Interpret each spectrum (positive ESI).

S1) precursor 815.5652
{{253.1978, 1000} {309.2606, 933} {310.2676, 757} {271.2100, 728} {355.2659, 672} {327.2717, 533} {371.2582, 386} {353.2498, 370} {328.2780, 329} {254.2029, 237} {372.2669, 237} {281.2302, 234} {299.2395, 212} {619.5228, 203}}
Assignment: Formula: undetermined. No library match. Observed at 6.9 min.

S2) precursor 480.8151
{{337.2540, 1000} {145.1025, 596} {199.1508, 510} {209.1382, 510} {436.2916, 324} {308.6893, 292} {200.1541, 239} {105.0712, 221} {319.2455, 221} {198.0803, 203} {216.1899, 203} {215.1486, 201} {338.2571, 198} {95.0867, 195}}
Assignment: Low-mass fragments fit 145.1025 C11H13+, 105.0712 C8H9+, 95.0867 C7H11+. Formula: undetermined. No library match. Observed at 6.4 min.

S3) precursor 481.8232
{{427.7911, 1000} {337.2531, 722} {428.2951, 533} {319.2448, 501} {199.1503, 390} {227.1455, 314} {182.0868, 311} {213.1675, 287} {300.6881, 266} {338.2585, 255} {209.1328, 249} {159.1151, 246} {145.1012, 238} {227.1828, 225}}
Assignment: Neutral losses: 3 H2O to 427.7911. Formula: undetermined. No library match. Observed at 6.6 min.

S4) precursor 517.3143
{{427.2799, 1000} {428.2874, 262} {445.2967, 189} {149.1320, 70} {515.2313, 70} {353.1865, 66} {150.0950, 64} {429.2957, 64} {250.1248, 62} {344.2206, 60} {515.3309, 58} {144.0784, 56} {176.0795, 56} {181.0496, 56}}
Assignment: Tentative composition C28H46NaO7+. A better scan would help confirm this. Observed at 6.7 min.

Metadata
MS platform: maXis
Sample: material: synthetic conjugated bile acid mixture (bile acids CA, CDCA, DCA, HDCA, UDCA, muricholic acids with amino acids); method: maXis Q-ToF LC-MS/MS; run type: standard
Data set: Synthetic Conjugated Bile Acid Mixtures qtof
